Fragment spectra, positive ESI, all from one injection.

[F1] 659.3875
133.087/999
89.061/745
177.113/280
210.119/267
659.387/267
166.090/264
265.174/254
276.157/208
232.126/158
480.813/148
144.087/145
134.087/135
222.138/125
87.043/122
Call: Low-mass fragments fit 89.061 C4H9O2+, 87.043 C4H7O2+. Possible markers: 89.061 (polyethylene glycol unit). RT = 3.6 min

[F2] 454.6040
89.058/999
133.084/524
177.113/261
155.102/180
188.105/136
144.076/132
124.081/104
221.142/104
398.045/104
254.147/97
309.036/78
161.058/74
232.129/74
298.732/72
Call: Low-mass fragments fit 144.076 C5H10N3O2+, 89.058 C4H9O2+. Possible markers: 89.058 (polyethylene glycol unit). RT = 3.6 min

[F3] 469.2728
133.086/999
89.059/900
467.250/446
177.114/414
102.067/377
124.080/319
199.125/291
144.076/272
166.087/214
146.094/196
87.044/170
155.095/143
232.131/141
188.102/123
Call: Low-mass fragments fit 144.076 C5H10N3O2+, 89.059 C4H9O2+, 87.044 C4H7O2+. Possible markers: 89.059 (polyethylene glycol unit). RT = 3.6 min

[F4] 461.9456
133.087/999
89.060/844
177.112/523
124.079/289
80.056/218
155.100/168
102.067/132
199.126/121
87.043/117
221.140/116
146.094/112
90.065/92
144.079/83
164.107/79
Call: Low-mass fragments fit 133.087 C6H13O3+, 89.060 C4H9O2+, 87.043 C4H7O2+. Possible markers: 133.087 (polyethylene glycol unit), 89.060 (polyethylene glycol unit). RT = 3.6 min

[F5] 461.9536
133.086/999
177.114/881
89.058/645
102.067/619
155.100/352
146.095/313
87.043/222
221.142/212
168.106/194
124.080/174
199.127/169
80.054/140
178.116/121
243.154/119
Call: Ranked ion formulas (unconfirmed): C13H18BrKN3O4S2+, score 0.35. Low-mass fragments fit 87.043 C4H7O2+. RT = 3.6 min

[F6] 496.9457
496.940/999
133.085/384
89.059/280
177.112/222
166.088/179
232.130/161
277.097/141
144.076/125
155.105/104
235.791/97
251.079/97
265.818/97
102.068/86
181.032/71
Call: Low-mass fragments fit 89.059 C4H9O2+. Possible markers: 89.059 (polyethylene glycol unit). RT = 3.6 min

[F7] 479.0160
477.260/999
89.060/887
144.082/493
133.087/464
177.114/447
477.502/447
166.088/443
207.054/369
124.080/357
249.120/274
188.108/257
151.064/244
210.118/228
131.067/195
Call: Low-mass fragments fit 144.082 C10H10N+, 89.060 C4H9O2+. Possible markers: 89.060 (polyethylene glycol unit). RT = 3.9 min

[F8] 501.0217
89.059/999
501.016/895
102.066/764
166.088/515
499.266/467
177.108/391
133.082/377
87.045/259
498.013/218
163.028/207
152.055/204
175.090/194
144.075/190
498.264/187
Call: Low-mass fragments fit 89.059 C4H9O2+, 87.045 C4H7O2+. Possible markers: 89.059 (polyethylene glycol unit). RT = 3.9 min

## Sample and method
Species: Homo sapiens
MS platform: impact
Study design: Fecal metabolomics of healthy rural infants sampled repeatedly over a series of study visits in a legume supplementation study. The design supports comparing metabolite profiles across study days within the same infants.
Clinical group: healthy
Material: feces
Extract: ethanol-water (9:1)
Method: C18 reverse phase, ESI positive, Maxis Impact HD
Time: day 2
Title: Malawi Legume Study
Keywords: Stool, metabolomics
